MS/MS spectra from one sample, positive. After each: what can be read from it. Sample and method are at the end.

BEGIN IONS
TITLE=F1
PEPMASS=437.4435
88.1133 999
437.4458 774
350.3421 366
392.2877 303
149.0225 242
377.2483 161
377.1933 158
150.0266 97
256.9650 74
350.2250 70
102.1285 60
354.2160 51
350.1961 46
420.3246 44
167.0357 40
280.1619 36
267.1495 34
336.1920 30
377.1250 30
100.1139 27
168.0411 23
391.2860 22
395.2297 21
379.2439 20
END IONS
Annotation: Fragments with one fitting formula: 102.1285 C6H16N+, 88.1133 C5H14N+. Formula: undetermined. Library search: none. It comes off at 16.6 min.

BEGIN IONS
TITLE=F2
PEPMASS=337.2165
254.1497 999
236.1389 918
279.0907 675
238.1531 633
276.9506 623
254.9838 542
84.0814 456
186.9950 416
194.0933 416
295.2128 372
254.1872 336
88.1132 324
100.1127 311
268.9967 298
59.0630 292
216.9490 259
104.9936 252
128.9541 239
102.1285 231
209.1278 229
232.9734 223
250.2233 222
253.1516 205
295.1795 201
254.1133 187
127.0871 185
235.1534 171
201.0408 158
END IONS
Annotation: Fragments with one fitting formula: 102.1285 C6H16N+, 100.1127 C6H14N+, 88.1132 C5H14N+, 84.0814 C5H10N+. Formula: undetermined. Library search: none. It comes off at 15.3 min.

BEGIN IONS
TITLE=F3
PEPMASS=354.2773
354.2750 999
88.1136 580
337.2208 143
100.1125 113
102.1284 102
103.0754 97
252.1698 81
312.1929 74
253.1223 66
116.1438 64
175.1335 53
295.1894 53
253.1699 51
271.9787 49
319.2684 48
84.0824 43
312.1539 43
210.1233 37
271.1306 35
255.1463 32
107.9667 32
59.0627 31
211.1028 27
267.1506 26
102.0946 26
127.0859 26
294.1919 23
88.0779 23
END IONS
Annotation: Fragments with one fitting formula: 116.1438 C7H18N+, 102.1284 C6H16N+, 100.1125 C6H14N+. Formula: undetermined. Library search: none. It comes off at 17.0 min.

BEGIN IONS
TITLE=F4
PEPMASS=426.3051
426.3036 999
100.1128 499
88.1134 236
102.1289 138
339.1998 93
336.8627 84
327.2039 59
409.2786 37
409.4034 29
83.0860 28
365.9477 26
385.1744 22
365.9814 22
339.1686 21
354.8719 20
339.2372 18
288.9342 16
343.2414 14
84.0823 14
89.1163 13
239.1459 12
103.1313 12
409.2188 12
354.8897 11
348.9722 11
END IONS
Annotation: Fragments with one fitting formula: 102.1289 C6H16N+, 100.1128 C6H14N+, 83.0860 C6H11+. Formula: undetermined. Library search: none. It comes off at 16.5 min.

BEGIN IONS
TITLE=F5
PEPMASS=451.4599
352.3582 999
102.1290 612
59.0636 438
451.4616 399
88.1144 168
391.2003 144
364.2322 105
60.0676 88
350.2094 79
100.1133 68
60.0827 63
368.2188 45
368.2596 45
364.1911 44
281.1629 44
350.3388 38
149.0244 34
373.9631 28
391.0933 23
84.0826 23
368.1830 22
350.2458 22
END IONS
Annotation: Fragments with one fitting formula: 102.1290 C6H16N+, 100.1133 C6H14N+. Formula: undetermined. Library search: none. It comes off at 17.1 min.

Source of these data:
Organism: Homo sapiens
Sample: material: plasma; clinical group: healthy control; method: reversed-phase LC-MS, positive mode, QTOF; treatment: peak exercise
Project: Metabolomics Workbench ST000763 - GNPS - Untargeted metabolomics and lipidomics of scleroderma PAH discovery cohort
